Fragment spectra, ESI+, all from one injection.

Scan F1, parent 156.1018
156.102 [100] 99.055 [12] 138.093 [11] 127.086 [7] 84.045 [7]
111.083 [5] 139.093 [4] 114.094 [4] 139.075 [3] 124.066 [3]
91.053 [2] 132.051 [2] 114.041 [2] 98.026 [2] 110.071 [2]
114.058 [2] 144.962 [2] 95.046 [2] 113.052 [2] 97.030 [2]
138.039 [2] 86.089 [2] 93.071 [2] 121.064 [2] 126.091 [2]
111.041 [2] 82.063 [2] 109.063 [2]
Ion formula C8H14NO2+; adduct and structure open. A better scan would help confirm this. Observed at 1.0 min.

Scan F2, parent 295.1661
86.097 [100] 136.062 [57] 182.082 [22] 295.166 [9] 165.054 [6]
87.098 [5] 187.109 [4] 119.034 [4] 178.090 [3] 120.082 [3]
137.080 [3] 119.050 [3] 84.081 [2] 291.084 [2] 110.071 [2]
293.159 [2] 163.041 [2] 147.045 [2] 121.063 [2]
[M+H]+ of C15H22N2O4; probably H-Leu-Tyr-OH, CC(C)CC(N)C(=O)NC(Cc1ccc(O)cc1)C(=O)O or a near isomer. Likely class: Carboxylic acids and derivatives. (p = 0.79). Observed at 1.0 min.
Candidates for C15H22N2O4 [M+H]+, with the chance of each: H-Leu-Tyr-OH, CC(C)CC(N)C(=O)NC(Cc1ccc(O)cc1)C(=O)O: 26%; Ile-Tyr, CCC(C)C(N)C(=O)NC(Cc1ccc(O)cc1)C(=O)O: 13%; something else: 61%
Fragment ions: 86.097: C5H12N+; 136.062: C7H8N2O+•; 165.054: C9H9O3+; 182.082: C9H12NO3+; 187.109: C8H15N2O3+

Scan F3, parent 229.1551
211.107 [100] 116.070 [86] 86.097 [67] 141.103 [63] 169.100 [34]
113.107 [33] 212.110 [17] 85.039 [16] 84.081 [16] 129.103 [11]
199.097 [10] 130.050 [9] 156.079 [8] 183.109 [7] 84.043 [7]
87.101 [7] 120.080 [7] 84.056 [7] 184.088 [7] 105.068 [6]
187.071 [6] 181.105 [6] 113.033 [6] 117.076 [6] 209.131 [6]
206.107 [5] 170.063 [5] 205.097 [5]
Likely formula C11H20N2O3 ([M+H]+, ion C11H21N2O3+). (p = 0.92). Observed at 1.0 min.
Fragment ions: 84.081: C5H10N+; 85.039: C3H5N2O+; 86.097: C5H12N+; 113.107: C6H13N2+; 116.070: C5H10NO2+; 120.080: C8H10N+; 129.103: C6H13N2O+; 130.050: C5H8NO3+ (loss of C6H13N); 141.103: C7H13N2O+ (loss of C4H8O2)

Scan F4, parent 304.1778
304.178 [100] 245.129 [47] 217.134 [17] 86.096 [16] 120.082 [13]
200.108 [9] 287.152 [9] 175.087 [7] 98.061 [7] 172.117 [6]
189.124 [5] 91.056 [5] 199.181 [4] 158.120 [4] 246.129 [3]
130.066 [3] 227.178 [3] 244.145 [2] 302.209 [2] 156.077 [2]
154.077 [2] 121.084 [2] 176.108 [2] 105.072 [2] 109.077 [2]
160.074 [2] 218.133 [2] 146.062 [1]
Likely formula C15H21N5O2 ([M+H]+, ion C15H22N5O2+). (p = 0.75). Observed at 1.0 min.
Candidates for C15H21N5O2 [M+H]+, with the chance of each: N=C(N)NCCCC1NC(=O)C(Cc2ccccc2)NC1=O: 41%; something else: 59%
Fragment ions: 86.096: C5H12N+; 98.061: C5H8NO+; 120.082: C8H10N+; 156.077: C6H10N3O2+; 175.087: C10H11N2O+; 200.108: C13H14NO+; 217.134: C13H17N2O+ (loss of C2H5N3O); 244.145: C14H18N3O+ (loss of CH4N2O); 245.129: C14H17N2O2+ (loss of CH5N3); 304.178: C15H22N5O2+ (precursor)

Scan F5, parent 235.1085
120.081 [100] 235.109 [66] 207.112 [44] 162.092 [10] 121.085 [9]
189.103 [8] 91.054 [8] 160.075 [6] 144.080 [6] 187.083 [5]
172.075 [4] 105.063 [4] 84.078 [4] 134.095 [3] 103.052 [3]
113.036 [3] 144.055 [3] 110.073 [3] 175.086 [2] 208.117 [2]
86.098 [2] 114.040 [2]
Ranked ion formulas (unconfirmed): C12H15N2O3+, score 0.96. If right, neutral C12H14N2O3, [M+H]+. Assuming C12H15N2O3+: assigned ions: 207.112 C11H15N2O2+, 189.103 C11H13N2O+, 162.092 C10H12NO+, 160.075 C10H10NO+, 144.080 C10H10N+, 120.081 C8H10N+, 91.054 C7H7+. Mass differences fit CO to 207.112. Observed at 1.0 min.

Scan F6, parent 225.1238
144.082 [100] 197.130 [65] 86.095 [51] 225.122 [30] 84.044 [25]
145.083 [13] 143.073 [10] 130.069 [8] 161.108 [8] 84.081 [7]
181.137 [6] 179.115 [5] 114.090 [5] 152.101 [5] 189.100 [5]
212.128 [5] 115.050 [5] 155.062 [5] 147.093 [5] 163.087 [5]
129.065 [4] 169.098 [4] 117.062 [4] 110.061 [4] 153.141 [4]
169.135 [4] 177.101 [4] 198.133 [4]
Ion formula C11H17N2O3+; adduct and structure open. A better scan would help confirm this. Observed at 1.1 min.

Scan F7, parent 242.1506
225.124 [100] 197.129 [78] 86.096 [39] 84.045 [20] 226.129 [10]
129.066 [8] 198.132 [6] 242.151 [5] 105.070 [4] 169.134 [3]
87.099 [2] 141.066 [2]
Tentatively CC(C)CC1NC(=O)C(CCC(N)=O)NC1=O or a related isomer (C11H19N3O3, [M+H]+). Likely class: Carboxylic acids and derivatives. (p = 0.63). Observed at 1.1 min.
Candidates for C11H19N3O3 [M+H]+, with the chance of each: CC(C)CC1NC(=O)C(CCC(N)=O)NC1=O: 63%; 3-(5-butan-2-yl-3,6-dioxopiperazin-2-yl)propanamide, CCC(C)C1NC(=O)C(CCC(N)=O)NC1=O (in silico): 3%; something else: 34%
Fragment ions: 84.045: C4H6NO+; 86.096: C5H12N+; 105.070: C8H9+; 129.066: C5H9N2O2+; 197.129: C10H17N2O2+ (loss of CH3NO); 225.124: C11H17N2O3+ (loss of NH3); 242.151: C11H20N3O3+ (precursor)

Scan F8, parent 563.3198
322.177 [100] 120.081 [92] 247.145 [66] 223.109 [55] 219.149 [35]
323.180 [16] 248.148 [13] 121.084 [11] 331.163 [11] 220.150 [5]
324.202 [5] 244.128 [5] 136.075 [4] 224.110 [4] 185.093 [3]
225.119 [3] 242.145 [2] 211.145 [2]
Likely formula C27H42N6O7 ([M+H]+, ion C27H43N6O7+). Likely class: Polypeptides. (p = 0.84). Observed at 1.1 min.
Fragment ions: 120.081: C8H10N+; 136.075: C8H10NO+; 219.149: C13H19N2O+; 247.145: C14H19N2O2+; 322.177: C16H24N3O4+; 324.202: C14H30NO7+

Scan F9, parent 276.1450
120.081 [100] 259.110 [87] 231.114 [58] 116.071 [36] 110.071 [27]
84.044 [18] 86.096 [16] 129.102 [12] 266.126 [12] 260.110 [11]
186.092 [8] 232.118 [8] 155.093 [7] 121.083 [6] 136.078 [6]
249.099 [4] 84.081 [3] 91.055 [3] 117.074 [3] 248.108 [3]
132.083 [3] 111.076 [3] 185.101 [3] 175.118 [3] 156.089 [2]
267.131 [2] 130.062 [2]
Tentative composition C12H22NO6+. The call may need more than this one scan. Observed at 1.1 min.

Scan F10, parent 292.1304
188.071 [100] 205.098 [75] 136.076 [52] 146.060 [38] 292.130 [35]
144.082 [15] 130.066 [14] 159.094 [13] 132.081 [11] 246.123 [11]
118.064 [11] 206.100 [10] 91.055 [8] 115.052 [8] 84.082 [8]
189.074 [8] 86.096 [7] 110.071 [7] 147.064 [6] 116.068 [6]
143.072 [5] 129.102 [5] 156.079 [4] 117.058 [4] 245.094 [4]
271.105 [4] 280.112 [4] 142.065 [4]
[M+H]+ of C14H17N3O4; probably NC(CO)C(=O)NC(Cc1c[nH]c2ccccc12)C(=O)O or a near isomer. Likely class: Carboxylic acids and derivatives. (p = 0.74). Observed at 1.2 min.
Candidates for C14H17N3O4 [M+H]+, with the chance of each: NC(CO)C(=O)NC(Cc1c[nH]c2ccccc12)C(=O)O: 74%; NC(COC(=O)C(N)Cc1c[nH]c2ccccc12)C(=O)O: 4%; something else: 22%
Fragment ions: 84.082: C5H10N+; 86.096: C5H12N+; 91.055: C7H7+; 110.071: C5H8N3+; 129.102: C6H13N2O+; 130.066: C9H8N+; 132.081: C9H10N+; 136.076: C8H10NO+; 146.060: C9H8NO+; 188.071: C11H10NO2+; 205.098: C11H13N2O2+ (loss of C3H5NO2); 246.123: C13H16N3O2+ (loss of CH2O2); 292.130: C14H18N3O4+ (precursor)

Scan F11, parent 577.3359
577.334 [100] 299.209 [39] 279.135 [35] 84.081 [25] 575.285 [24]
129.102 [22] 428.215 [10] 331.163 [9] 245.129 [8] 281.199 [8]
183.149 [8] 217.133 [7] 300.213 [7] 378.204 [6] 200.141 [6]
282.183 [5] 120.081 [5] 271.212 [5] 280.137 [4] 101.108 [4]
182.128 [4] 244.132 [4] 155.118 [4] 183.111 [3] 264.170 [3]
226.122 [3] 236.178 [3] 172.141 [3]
Likely formula C28H44N6O7 ([M+H]+, ion C28H45N6O7+). (p = 0.80). Observed at 1.2 min.
Fragment ions: 84.081: C5H10N+; 101.108: C5H13N2+; 120.081: C8H10N+; 129.102: C6H13N2O+; 155.118: C8H15N2O+; 182.128: C9H16N3O+; 183.149: C10H19N2O+; 217.133: C13H17N2O+; 226.122: C15H16NO+; 245.129: C14H17N2O2+; 264.170: C14H22N3O2+; 271.212: C13H27N4O2+; 279.135: C15H15N6+; 281.199: C16H27NO3+•; 282.183: C16H26O4+•; 299.209: C14H27N4O3+; 378.204: C21H30O6+•; 428.215: C18H30N5O7+; 577.334: C28H45N6O7+ (precursor)

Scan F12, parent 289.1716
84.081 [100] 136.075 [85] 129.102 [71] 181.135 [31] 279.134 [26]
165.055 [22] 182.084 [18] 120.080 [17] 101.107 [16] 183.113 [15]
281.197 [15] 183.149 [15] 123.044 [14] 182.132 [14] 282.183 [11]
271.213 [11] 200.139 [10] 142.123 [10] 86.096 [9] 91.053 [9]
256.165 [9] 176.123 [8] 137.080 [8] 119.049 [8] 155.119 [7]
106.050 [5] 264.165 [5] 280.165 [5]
Fragments with one fitting formula: 155.119 C8H15N2O+, 120.080 C8H10N+, 101.107 C5H13N2+, 84.081 C5H10N+. Observed at 1.2 min.

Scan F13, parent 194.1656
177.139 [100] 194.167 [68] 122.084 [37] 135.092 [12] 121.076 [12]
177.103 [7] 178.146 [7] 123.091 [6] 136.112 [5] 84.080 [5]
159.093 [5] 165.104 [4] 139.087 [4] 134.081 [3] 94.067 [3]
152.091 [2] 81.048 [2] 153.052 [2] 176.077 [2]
Ranked ion formulas (unconfirmed): C11H20N3+, score 0.95. If right, neutral C11H19N3, [M+H]+. Assuming C11H20N3+: fragments: 177.139 C11H17N2+, 136.112 C9H14N+, 135.092 C8H11N2+, 123.091 C7H11N2+, 121.076 C7H9N2+, 84.080 C5H10N+. Mass differences fit NH3 to 177.139, C3H9N to 135.092. Observed at 1.2 min.

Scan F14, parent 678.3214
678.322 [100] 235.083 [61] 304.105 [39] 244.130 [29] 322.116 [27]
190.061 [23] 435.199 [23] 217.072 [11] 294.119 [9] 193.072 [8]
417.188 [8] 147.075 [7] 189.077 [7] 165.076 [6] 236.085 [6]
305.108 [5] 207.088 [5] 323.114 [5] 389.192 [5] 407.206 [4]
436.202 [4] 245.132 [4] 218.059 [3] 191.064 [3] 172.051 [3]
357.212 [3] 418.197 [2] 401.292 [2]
Likely formula C29H43N9O10 ([M+H]+, ion C29H44N9O10+). (p = 0.74). Observed at 1.2 min.
Fragment ions: 165.076: C6H13O5+; 172.051: C9H6N3O+; 190.061: C9H8N3O2+; 207.088: C9H11N4O2+; 217.072: C10H9N4O2+; 235.083: C10H11N4O3+; 389.192: C17H29N2O8+; 407.206: C22H31O7+; 678.322: C29H44N9O10+ (precursor)

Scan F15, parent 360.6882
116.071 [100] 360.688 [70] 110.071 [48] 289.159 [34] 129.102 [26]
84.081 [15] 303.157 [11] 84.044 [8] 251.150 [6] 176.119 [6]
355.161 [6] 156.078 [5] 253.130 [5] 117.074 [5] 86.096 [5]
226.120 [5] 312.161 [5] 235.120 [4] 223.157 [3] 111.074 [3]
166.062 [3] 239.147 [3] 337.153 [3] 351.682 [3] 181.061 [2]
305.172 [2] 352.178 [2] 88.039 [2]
Fragments with one fitting formula: 129.102 C6H13N2O+, 116.071 C5H10NO2+, 110.071 C5H8N3+, 84.081 C5H10N+, 84.044 C4H6NO+. Observed at 1.2 min.

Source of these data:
Mass spectrometer: maXis 4G
Study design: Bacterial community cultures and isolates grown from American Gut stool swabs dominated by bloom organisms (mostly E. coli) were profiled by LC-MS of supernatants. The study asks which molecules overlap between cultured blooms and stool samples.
This injection: run type: blank
Project: AMG Bloom Attack
Tags: bacteria, cultures, bloom
Accession: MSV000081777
